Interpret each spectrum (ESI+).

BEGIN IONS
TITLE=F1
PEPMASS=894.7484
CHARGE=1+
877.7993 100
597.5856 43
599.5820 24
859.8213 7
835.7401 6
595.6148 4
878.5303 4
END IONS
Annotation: Best ion formula, uncertain: C57H100NO6+. Some main peaks are unassigned, so the spectrum may be mixed. RT 68.2 min.

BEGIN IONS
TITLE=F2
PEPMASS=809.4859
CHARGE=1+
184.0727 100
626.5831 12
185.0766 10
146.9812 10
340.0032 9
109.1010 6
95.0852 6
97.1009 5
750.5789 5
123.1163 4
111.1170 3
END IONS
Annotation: Low-mass fragments fit 109.1010 C8H13+, 97.1009 C7H13+, 95.0852 C7H11+. RT 67.9 min.

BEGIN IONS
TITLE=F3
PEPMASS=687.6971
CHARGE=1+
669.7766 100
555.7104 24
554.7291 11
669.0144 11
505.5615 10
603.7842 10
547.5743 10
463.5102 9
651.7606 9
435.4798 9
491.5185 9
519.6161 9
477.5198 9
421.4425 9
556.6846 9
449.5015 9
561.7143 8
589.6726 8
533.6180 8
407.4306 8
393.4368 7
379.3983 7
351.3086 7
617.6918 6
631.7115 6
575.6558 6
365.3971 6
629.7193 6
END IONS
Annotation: Reads as inorganic or metal-containing ion. RT 68.3 min.

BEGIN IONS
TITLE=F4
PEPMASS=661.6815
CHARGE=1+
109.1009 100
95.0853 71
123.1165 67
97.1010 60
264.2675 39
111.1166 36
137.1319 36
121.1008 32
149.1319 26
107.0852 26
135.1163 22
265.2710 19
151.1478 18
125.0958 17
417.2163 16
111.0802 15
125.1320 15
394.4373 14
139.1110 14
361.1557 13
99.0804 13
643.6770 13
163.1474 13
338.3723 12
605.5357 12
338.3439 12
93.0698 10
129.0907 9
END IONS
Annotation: Tentative formulas, best first: C45H89O2+ (80% of fragment height). If right, neutral C45H88O2, [M+H]+. If C45H89O2+: main product ions: 643.6770 C45H87O+, 163.1474 C12H19+, 151.1478 C11H19+, 149.1319 C11H17+, 139.1110 C9H15O+, 137.1319 C10H17+, 135.1163 C10H15+, 129.0907 C7H13O2+, 125.1320 C9H17+, 125.0958 C8H13O+, 123.1165 C9H15+, 121.1008 C9H13+, 111.1166 C8H15+, 111.0802 C7H11O+, 109.1009 C8H13+, 107.0852 C8H11+, 99.0804 C6H11O+, 97.1010 C7H13+, 95.0853 C7H11+, 93.0698 C7H9+. RT 68.0 min.

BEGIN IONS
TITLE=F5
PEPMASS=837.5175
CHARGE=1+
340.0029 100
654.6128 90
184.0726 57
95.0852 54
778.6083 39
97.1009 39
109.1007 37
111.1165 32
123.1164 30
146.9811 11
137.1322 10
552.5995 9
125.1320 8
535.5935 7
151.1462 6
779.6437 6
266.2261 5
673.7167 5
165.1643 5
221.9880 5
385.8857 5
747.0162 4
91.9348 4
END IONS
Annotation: Low-mass fragments fit 137.1322 C10H17+, 125.1320 C9H17+, 123.1164 C9H15+, 111.1165 C8H15+, 109.1007 C8H13+, 97.1009 C7H13+, 95.0852 C7H11+. RT 68.1 min.

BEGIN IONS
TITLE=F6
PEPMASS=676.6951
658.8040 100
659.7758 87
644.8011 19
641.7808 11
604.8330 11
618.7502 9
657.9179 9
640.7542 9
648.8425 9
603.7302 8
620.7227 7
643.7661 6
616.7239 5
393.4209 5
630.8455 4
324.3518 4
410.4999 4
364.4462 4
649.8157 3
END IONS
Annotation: Reads as inorganic or metal-containing ion. RT 67.4 min.

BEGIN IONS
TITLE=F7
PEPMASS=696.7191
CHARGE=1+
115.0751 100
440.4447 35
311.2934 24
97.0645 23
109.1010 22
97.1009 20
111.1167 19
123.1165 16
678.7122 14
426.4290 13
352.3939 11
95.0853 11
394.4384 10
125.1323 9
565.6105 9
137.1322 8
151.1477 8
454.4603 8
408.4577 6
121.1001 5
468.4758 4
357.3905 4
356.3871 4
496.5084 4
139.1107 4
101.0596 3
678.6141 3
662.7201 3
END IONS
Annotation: Precursor loses H2O to 678.7122. Tentative formulas, best first: C45H94NO3+ (93% of fragment height). If right, neutral C45H93NO3, [M+H]+. If C45H94NO3+: peaks explained: 678.7122 C45H92NO2+, 468.4758 C30H62NO2+, 454.4603 C29H60NO2+, 440.4447 C28H58NO2+, 426.4290 C27H56NO2+, 394.4384 C27H56N+, 356.3871 C23H50NO+, 352.3939 C24H50N+, 311.2934 C20H39O2+, 151.1477 C11H19+, 137.1322 C10H17+, 125.1323 C9H17+, 123.1165 C9H15+, 121.1001 C9H13+, 115.0751 C6H11O2+, 111.1167 C8H15+, 109.1010 C8H13+, 97.1009 C7H13+, 97.0645 C6H9O+, 95.0853 C7H11+. RT 67.6 min.

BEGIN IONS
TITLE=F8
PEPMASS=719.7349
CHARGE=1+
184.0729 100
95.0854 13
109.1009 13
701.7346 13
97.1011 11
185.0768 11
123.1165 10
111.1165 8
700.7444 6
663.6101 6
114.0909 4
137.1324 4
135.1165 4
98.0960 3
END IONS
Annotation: Low-mass fragments fit 123.1165 C9H15+, 111.1165 C8H15+, 109.1009 C8H13+, 97.1011 C7H13+, 95.0854 C7H11+. RT 68.0 min.

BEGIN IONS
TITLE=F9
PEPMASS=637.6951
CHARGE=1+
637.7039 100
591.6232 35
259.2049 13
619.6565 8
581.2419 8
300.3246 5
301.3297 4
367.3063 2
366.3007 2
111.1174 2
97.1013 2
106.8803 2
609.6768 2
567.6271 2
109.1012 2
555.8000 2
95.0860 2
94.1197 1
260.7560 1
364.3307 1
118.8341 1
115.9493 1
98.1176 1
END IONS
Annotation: Low-mass fragments fit 111.1174 C8H15+, 97.1013 C7H13+. RT 68.4 min.

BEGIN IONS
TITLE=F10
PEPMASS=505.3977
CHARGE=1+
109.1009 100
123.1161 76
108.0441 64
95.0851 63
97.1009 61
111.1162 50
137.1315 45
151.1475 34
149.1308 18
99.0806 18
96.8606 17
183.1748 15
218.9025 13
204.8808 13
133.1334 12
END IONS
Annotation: Tentative formulas, best first: C30H53N2O4+ (82% of fragment height). If right, neutral C30H52N2O4, [M+H]+. If C30H53N2O4+: peaks explained: 183.1748 C12H23O+, 151.1475 C11H19+, 137.1315 C10H17+, 133.1334 C6H17N2O+, 123.1161 C9H15+, 111.1162 C8H15+, 109.1009 C8H13+, 108.0441 C6H6NO+, 99.0806 C6H11O+, 97.1009 C7H13+, 95.0851 C7H11+. RT 67.7 min.

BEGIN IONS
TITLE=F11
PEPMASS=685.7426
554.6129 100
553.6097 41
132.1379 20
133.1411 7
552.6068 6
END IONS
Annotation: Reads as inorganic or metal-containing ion. This scan alone may not settle the call. RT 67.6 min.

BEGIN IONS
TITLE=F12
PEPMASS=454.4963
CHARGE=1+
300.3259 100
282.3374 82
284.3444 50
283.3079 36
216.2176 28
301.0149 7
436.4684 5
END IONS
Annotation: Composition C30H64NO+; not identified further. This scan alone may not settle the call. RT 68.3 min.

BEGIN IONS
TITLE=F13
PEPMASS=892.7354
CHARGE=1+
547.5437 100 C37H71O2+
875.8297 47
573.5429 18 C35H73O5+
621.5836 18 C43H75NO+•
311.2122 9
875.1294 8
625.6028 6
571.5322 6
619.5485 5
833.6110 5
647.7004 5
595.5465 5 C41H71O2+
857.7900 5
623.5641 5
597.5564 4
293.2128 4
END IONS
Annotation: Best ion formula, uncertain: C57H98NO6+. RT 68.1 min.

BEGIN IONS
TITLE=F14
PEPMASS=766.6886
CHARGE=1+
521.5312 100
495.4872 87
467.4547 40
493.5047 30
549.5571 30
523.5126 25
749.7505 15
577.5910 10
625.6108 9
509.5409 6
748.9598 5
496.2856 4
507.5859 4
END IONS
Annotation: Composition C47H92NO6+; not identified further. This scan alone may not settle the call. RT 68.3 min.

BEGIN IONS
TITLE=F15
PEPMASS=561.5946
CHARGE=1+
561.5962 100 C39H77O+ (precursor)
123.1165 48 C9H15+
109.1009 42 C8H13+
95.0853 27 C7H11+
137.1320 25 C10H17+
97.1010 25 C7H13+
111.1166 22 C8H15+
151.1477 21 C11H19+
165.1633 18 C12H21+
125.1321 13 C9H17+
99.0803 9 C6H11O+
141.1269 9 C9H17O+
225.2206 7 C15H29O+
253.2516 7 C17H33O+
183.1738 6 C12H23O+
295.2985 6 C20H39O+
179.1788 6 C13H23+
211.2050 6 C14H27O+
292.2992 6
421.4391 6 C29H57O+
267.2671 6 C18H35O+
379.3925 5 C26H51O+
337.3446 5 C23H45O+
113.0958 5 C7H13O+
169.1581 5 C11H21O+
309.3140 5 C21H41O+
393.4075 5 C27H53O+
463.4861 5 C32H63O+ loss of C7H14
END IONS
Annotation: Best ion formula, uncertain: C39H77O+. RT 67.3 min.
Chance of each structure for C39H76O [M+H]+: nonatriacont-30-en-2-one, CCCCCCCCC=CCCCCCCCCCCCCCCCCCCCCCCCCCCCC(C)=O: 35%; not listed: 65%

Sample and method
Species: Homo sapiens
Mass spectrometer: LTQ Orbitrap Velos
This injection: time: 24 h; treatment: mock infection (control); method: lipidomics LC-MS/MS, HSST3 column, positive mode; material: primary lung fibroblasts
Study: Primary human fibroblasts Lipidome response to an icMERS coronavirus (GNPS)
